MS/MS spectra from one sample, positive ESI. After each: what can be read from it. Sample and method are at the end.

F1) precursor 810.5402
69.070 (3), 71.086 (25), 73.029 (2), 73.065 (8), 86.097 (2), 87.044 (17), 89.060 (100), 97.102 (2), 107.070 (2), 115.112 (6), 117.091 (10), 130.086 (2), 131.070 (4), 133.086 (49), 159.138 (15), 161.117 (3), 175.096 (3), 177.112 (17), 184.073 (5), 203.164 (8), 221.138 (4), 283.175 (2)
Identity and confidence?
Fragments with one fitting formula: 117.091 C6H13O2+, 115.112 C7H15O+, 89.060 C4H9O2+, 87.044 C4H7O2+, 73.065 C4H9O+, 71.086 C5H11+. RT 2.5 min.

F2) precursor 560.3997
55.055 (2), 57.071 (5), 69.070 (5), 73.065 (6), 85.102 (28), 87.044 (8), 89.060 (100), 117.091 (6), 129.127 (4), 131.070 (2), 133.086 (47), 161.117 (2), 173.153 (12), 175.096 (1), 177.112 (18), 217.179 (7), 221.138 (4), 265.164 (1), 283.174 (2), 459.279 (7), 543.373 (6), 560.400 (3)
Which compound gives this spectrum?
Tentatively CCCCCCOCCOCCOCCOCCOCCOCCOCCOCCOCCOCCO (C26H54O11, [M+NH4]+). RT 2.6 min.
Ranked candidates for C26H54O11 [M+NH4]+: CCCCCCOCCOCCOCCOCCOCCOCCOCCOCCOCCOCCO, p=52%; CCC(C)CCOCCOCCOCCOCCOCCOCCOCCOCCOCCOCCO (in silico), p=3%; not listed, p=45%
Annotated peaks: 560.400: C26H58NO11+ precursor; 543.373: C26H55O11+; 459.279: C20H43O11+; 221.138: C10H21O5+; 217.179: C12H25O3+; 177.112: C8H17O4+; 173.153: C10H21O2+; 129.127: C8H17O+; 117.091: C6H13O2+; 89.060: C4H9O2+; 87.044: C4H7O2+; 85.102: C6H13+; 73.065: C4H9O+; 69.070: C5H9+; 57.071: C4H9+

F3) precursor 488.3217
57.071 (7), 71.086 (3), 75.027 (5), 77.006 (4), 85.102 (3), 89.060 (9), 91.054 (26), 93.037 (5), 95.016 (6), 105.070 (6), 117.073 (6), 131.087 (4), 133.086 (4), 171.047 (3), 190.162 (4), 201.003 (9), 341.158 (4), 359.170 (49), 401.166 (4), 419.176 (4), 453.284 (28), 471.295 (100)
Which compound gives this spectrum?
Tentative formulas, best first: C25H46NO8+ (score 0.81, explains 67%). If right, neutral C25H42O8, [M+NH4]+. Under C25H46NO8+: main product ions: 471.295 C25H43O8+, 453.284 C25H41O7+, 359.170 C17H27O8+, 201.003 C7H5O7+, 105.070 C8H9+, 91.054 C7H7+, 89.060 C4H9O2+, 57.071 C4H9+. RT 2.6 min.

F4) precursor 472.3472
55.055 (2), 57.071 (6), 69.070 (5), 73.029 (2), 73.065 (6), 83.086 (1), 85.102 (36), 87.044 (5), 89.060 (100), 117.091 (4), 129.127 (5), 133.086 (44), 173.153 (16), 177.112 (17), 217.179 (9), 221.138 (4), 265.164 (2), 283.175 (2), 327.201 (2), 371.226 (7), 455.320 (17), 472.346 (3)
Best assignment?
Tentatively CCCCCCOCCOCCOCCOCCOCCOCCOCCOCCO (C22H46O9, [M+NH4]+). RT 2.6 min.
Ranked candidates for C22H46O9 [M+NH4]+: CCCCCCOCCOCCOCCOCCOCCOCCOCCOCCO, p=59%; CCC(C)CCOCCOCCOCCOCCOCCOCCOCCOCCO, p=8%; not listed, p=33%
Annotated peaks: 472.346: C22H50NO9+ precursor; 455.320: C22H47O9+; 371.226: C16H35O9+; 221.138: C10H21O5+; 217.179: C12H25O3+; 177.112: C8H17O4+; 173.153: C10H21O2+; 129.127: C8H17O+; 117.091: C6H13O2+; 89.060: C4H9O2+; 87.044: C4H7O2+; 85.102: C6H13+; 73.065: C4H9O+; 69.070: C5H9+; 57.071: C4H9+

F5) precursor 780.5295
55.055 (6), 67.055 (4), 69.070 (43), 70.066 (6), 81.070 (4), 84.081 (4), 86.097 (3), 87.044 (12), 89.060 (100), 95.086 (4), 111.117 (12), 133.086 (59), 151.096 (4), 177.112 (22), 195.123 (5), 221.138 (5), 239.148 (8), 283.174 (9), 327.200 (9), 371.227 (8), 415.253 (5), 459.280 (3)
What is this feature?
C36H78NO16+; most likely C36H74O16 as [M+NH4]+. No structure assigned. RT 2.5 min.
Annotated peaks: 415.253: C18H39O10+; 371.227: C16H35O9+; 327.200: C14H31O8+; 283.174: C12H27O7+; 239.148: C10H23O6+; 221.138: C10H21O5+; 195.123: C8H19O5+; 177.112: C8H17O4+; 111.117: C8H15+; 89.060: C4H9O2+; 87.044: C4H7O2+; 69.070: C5H9+; 55.055: C4H7+

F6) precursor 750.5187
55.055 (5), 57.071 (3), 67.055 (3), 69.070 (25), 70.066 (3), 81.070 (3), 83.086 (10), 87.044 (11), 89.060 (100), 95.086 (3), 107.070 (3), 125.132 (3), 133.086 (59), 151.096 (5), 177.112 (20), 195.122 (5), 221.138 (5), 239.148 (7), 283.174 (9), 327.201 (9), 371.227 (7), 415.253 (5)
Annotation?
Fragments with one fitting formula: 89.060 C4H9O2+, 87.044 C4H7O2+, 83.086 C6H11+, 69.070 C5H9+, 55.055 C4H7+. RT 2.5 min.

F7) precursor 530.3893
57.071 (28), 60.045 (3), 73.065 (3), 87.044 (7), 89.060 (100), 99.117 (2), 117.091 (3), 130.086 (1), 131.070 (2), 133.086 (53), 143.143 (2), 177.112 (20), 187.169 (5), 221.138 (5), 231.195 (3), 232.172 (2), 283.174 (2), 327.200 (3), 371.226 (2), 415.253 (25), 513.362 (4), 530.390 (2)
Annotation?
Tentatively CCCCCCCOCCOCCOCCOCCOCCOCCOCCOCCOCCO (C25H52O10, [M+NH4]+). RT 2.6 min.
Ranked candidates for C25H52O10 [M+NH4]+: CCCCCCCOCCOCCOCCOCCOCCOCCOCCOCCOCCO, p=64%; not listed, p=36%
Annotated peaks: 530.390: C25H56NO10+ precursor; 415.253: C18H39O10+; 221.138: C10H21O5+; 187.169: C11H23O2+; 177.112: C8H17O4+; 89.060: C4H9O2+; 87.044: C4H7O2+; 57.071: C4H9+

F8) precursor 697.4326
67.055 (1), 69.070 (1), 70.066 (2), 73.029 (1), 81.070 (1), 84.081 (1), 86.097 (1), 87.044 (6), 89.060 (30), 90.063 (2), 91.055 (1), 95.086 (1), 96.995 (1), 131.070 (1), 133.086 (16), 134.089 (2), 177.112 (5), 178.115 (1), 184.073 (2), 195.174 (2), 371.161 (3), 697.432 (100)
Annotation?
Tentative composition C32H66NaO14+. Another ion of the same compound would help confirm this. RT 2.6 min.
Annotated peaks: 697.432: C32H66NaO14+ precursor; 195.174: C13H23O+; 177.112: C8H17O4+; 131.070: C6H11O3+; 91.055: C7H7+; 89.060: C4H9O2+; 87.044: C4H7O2+; 81.070: C6H9+; 73.029: C3H5O2+; 69.070: C5H9+; 67.055: C5H7+

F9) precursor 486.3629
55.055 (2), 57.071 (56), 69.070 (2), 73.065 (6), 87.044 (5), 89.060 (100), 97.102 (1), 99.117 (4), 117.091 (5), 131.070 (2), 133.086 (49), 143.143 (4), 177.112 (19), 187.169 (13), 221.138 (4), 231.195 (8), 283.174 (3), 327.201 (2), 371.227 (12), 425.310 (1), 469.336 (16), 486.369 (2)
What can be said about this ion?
Tentatively CCCCCCCOCCOCCOCCOCCOCCOCCOCCOCCO (C23H48O9, [M+NH4]+). Likely class: Organooxygen compounds. RT 2.6 min.
Ranked candidates for C23H48O9 [M+NH4]+: CCCCCCCOCCOCCOCCOCCOCCOCCOCCOCCO, p=53%; CCC(C)CCCOCCOCCOCCOCCOCCOCCOCCOCCO, p=3%; not listed, p=44%
Annotated peaks: 486.369: C23H52NO9+ precursor; 469.336: C23H49O9+; 371.227: C16H35O9+; 231.195: C13H27O3+; 221.138: C10H21O5+; 187.169: C11H23O2+; 177.112: C8H17O4+; 143.143: C9H19O+; 117.091: C6H13O2+; 99.117: C7H15+; 89.060: C4H9O2+; 87.044: C4H7O2+; 73.065: C4H9O+; 57.071: C4H9+

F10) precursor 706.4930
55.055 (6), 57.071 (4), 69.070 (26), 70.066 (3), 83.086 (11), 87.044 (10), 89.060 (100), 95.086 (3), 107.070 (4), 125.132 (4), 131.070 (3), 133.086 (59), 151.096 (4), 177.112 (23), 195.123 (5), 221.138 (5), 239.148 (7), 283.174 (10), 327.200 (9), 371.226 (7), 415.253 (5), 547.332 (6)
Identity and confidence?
C33H72NO14+; most likely C33H68O14 as [M+NH4]+. No structure assigned. This scan alone may not settle the call. RT 2.5 min.
Ranked candidates for C33H68O14 [M+NH4]+: CCCCCCCOCCOCCOCCOCCOCCOCCOCCOCCOCCOCCOCCOCCOCCO (in silico), p=15%; not listed, p=85%
Annotated peaks: 547.332: C24H51O13+; 415.253: C18H39O10+; 327.200: C14H31O8+; 283.174: C12H27O7+; 239.148: C10H23O6+; 221.138: C10H21O5+; 195.123: C8H19O5+; 177.112: C8H17O4+; 151.096: C6H15O4+; 125.132: C9H17+; 89.060: C4H9O2+; 87.044: C4H7O2+; 83.086: C6H11+; 69.070: C5H9+; 55.055: C4H7+

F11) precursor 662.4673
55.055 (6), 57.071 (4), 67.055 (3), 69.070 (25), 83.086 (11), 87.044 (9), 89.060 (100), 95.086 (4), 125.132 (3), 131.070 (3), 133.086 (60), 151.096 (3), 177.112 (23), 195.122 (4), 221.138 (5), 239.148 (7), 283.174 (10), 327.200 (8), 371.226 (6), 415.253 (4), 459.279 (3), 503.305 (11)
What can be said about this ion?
C31H68NO13+; most likely C31H64O13 as [M+NH4]+. No structure assigned. RT 2.5 min.
Ranked candidates for C31H64O13 [M+NH4]+: CCCCCCCC(O)COCCOCCOCCOCCOCCOCCOCCOCCOCCOCCOCCO (in silico), p=6%; OCCCCCCCCCOCCOCCOCCOCCOCCOCCOCCOCCOCCOCCOCCO (in silico), p=6%; not listed, p=88%
Annotated peaks: 503.305: C22H47O12+; 371.226: C16H35O9+; 327.200: C14H31O8+; 283.174: C12H27O7+; 239.148: C10H23O6+; 221.138: C10H21O5+; 195.122: C8H19O5+; 177.112: C8H17O4+; 89.060: C4H9O2+; 87.044: C4H7O2+; 83.086: C6H11+; 69.070: C5H9+; 55.055: C4H7+

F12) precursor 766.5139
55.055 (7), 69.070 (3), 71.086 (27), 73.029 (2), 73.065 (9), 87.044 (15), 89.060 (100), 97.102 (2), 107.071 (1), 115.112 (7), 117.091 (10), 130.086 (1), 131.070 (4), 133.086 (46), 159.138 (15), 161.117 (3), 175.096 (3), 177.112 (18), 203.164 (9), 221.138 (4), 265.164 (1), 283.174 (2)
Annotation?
C35H76NO16+; most likely C35H72O16 as [M+NH4]+. No structure assigned. Likely class: Organooxygen compounds. RT 2.5 min.
Annotated peaks: 203.164: C11H23O3+; 177.112: C8H17O4+; 159.138: C9H19O2+; 131.070: C6H11O3+; 117.091: C6H13O2+; 115.112: C7H15O+; 89.060: C4H9O2+; 87.044: C4H7O2+; 73.065: C4H9O+; 71.086: C5H11+; 55.055: C4H7+

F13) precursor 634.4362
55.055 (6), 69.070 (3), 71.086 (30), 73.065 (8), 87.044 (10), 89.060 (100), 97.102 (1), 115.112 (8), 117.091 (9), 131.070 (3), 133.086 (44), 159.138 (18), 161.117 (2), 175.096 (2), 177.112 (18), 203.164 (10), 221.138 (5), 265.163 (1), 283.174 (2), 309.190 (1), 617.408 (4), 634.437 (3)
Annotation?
C29H64NO13+; most likely C29H60O13 as [M+NH4]+. No structure assigned. RT 2.5 min.
Ranked candidates for C29H60O13 [M+NH4]+: CCCCCOCCOCCOCCOCCOCCOCCOCCOCCOCCOCCOCCOCCO, p=19%; CCC(C)COCCOCCOCCOCCOCCOCCOCCOCCOCCOCCOCCOCCO, p=17%; not listed, p=64%
Annotated peaks: 634.437: C29H64NO13+ precursor; 221.138: C10H21O5+; 203.164: C11H23O3+; 177.112: C8H17O4+; 159.138: C9H19O2+; 117.091: C6H13O2+; 115.112: C7H15O+; 89.060: C4H9O2+; 87.044: C4H7O2+; 73.065: C4H9O+; 71.086: C5H11+; 55.055: C4H7+

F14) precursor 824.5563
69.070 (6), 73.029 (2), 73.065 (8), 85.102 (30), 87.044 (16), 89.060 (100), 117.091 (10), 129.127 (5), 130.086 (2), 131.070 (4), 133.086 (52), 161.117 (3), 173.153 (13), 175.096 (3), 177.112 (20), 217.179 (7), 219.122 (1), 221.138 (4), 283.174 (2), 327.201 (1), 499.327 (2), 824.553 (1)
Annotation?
Fragments with one fitting formula: 117.091 C6H13O2+, 89.060 C4H9O2+, 87.044 C4H7O2+, 85.102 C6H13+, 73.065 C4H9O+, 69.070 C5H9+. RT 2.6 min.

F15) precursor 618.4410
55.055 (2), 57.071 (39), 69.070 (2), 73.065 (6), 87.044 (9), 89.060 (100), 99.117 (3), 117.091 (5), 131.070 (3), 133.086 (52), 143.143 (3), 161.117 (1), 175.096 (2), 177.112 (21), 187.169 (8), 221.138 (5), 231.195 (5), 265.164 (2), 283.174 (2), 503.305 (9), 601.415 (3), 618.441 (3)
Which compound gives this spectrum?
Tentatively CCCCCCCOCCOCCOCCOCCOCCOCCOCCOCCOCCOCCOCCO (C29H60O12, [M+NH4]+). RT 2.6 min.
Ranked candidates for C29H60O12 [M+NH4]+: CCCCCCCOCCOCCOCCOCCOCCOCCOCCOCCOCCOCCOCCO, p=64%; not listed, p=36%
Annotated peaks: 618.441: C29H64NO12+ precursor; 503.305: C22H47O12+; 231.195: C13H27O3+; 221.138: C10H21O5+; 187.169: C11H23O2+; 177.112: C8H17O4+; 117.091: C6H13O2+; 89.060: C4H9O2+; 87.044: C4H7O2+; 73.065: C4H9O+; 57.071: C4H9+

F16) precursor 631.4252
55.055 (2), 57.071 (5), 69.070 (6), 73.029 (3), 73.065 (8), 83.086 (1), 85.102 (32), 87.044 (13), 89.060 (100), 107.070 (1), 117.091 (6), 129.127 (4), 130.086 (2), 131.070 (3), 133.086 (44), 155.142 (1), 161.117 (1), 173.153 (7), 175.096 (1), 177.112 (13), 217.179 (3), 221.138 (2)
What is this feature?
Tentatively CCCCCCOCCOCCOCCOCCOCCOCCOCCOCCOCCOCCOCCOCCO (C30H62O13, [M+H]+). RT 2.6 min.
Ranked candidates for C30H62O13 [M+H]+: CCCCCCOCCOCCOCCOCCOCCOCCOCCOCCOCCOCCOCCOCCO, p=54%; not listed, p=46%
Annotated peaks: 177.112: C8H17O4+; 173.153: C10H21O2+; 129.127: C8H17O+; 117.091: C6H13O2+; 89.060: C4H9O2+; 87.044: C4H7O2+; 85.102: C6H13+; 73.065: C4H9O+; 69.070: C5H9+; 57.071: C4H9+

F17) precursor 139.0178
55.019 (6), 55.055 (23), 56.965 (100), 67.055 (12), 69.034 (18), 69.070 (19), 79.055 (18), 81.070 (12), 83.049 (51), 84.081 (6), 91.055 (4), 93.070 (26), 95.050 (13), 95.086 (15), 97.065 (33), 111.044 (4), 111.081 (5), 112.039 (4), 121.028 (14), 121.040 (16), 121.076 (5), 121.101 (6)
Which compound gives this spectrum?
Fragments with one fitting formula: 55.055 C4H7+. RT 2.6 min.

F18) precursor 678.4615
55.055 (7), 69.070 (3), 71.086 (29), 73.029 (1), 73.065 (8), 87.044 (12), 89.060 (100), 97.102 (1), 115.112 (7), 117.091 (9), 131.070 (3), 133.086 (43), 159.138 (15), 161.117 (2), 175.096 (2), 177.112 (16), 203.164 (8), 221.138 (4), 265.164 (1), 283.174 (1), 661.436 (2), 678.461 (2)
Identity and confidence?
Fragments with one fitting formula: 117.091 C6H13O2+, 115.112 C7H15O+, 89.060 C4H9O2+, 87.044 C4H7O2+, 73.065 C4H9O+, 71.086 C5H11+, 55.055 C4H7+. Tentative formulas, best first: C35H70NO7P2+ (score 0.41, explains 100%). RT 2.5 min.

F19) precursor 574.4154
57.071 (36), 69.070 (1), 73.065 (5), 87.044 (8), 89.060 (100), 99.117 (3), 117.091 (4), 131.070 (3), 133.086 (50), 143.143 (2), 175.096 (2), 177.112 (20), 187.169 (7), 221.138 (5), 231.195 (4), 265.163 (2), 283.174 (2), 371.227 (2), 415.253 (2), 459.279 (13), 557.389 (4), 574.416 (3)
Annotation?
Tentatively CCCCCCCOCCOCCOCCOCCOCCOCCOCCOCCOCCOCCO (C27H56O11, [M+NH4]+). RT 2.6 min.
Ranked candidates for C27H56O11 [M+NH4]+: CCCCCCCOCCOCCOCCOCCOCCOCCOCCOCCOCCOCCO, p=64%; not listed, p=36%
Annotated peaks: 574.416: C27H60NO11+ precursor; 557.389: C27H57O11+; 459.279: C20H43O11+; 231.195: C13H27O3+; 221.138: C10H21O5+; 187.169: C11H23O2+; 177.112: C8H17O4+; 117.091: C6H13O2+; 89.060: C4H9O2+; 87.044: C4H7O2+; 73.065: C4H9O+; 57.071: C4H9+

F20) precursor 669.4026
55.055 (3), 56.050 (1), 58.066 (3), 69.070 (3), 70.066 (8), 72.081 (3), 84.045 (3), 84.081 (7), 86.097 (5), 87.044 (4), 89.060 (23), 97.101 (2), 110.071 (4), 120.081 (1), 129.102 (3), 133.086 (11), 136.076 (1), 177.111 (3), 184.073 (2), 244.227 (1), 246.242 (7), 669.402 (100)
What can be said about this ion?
Fragments with one fitting formula: 136.076 C8H10NO+, 120.081 C8H10N+, 110.071 C5H8N3+, 97.101 C7H13+, 89.060 C4H9O2+, 87.044 C4H7O2+, 86.097 C5H12N+, 84.081 C5H10N+, 84.045 C4H6NO+, 72.081 C4H10N+, 70.066 C4H8N+, 69.070 C5H9+, 58.066 C3H8N+, 56.050 C3H6N+, 55.055 C4H7+. RT 2.5 min.

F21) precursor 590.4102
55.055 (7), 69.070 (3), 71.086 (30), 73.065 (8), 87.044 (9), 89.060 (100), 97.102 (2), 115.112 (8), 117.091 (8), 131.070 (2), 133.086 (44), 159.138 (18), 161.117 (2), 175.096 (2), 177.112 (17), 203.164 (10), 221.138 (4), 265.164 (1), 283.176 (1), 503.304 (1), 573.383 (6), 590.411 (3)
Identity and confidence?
C27H60NO12+; most likely C27H56O12 as [M+NH4]+. No structure assigned. RT 2.5 min.
Ranked candidates for C27H56O12 [M+NH4]+: CC(CO)OCC(C)OCC(C)OCC(C)OCC(C)OCCOCCOCCOCCOCCOCCO (in silico), p=13%; CCC(C)COCCOCCOCCOCCOCCOCCOCCOCCOCCOCCOCCO, p=7%; CCCCCOCCOCCOCCOCCOCCOCCOCCOCCOCCOCCOCCO, p=3%; not listed, p=77%
Annotated peaks: 590.411: C27H60NO12+ precursor; 573.383: C27H57O12+; 203.164: C11H23O3+; 177.112: C8H17O4+; 159.138: C9H19O2+; 117.091: C6H13O2+; 115.112: C7H15O+; 89.060: C4H9O2+; 87.044: C4H7O2+; 73.065: C4H9O+; 71.086: C5H11+; 55.055: C4H7+

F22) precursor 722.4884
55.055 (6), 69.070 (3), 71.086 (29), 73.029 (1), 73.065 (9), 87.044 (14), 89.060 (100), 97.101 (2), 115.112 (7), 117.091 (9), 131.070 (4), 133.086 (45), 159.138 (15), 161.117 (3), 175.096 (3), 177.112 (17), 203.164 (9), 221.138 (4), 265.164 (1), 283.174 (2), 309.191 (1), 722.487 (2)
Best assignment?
Fragments with one fitting formula: 117.091 C6H13O2+, 115.112 C7H15O+, 89.060 C4H9O2+, 87.044 C4H7O2+, 73.065 C4H9O+, 71.086 C5H11+, 55.055 C4H7+. RT 2.5 min.

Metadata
Mass spectrometer: q-exactive plus
Sample metadata: run type: pooled QC
Dataset: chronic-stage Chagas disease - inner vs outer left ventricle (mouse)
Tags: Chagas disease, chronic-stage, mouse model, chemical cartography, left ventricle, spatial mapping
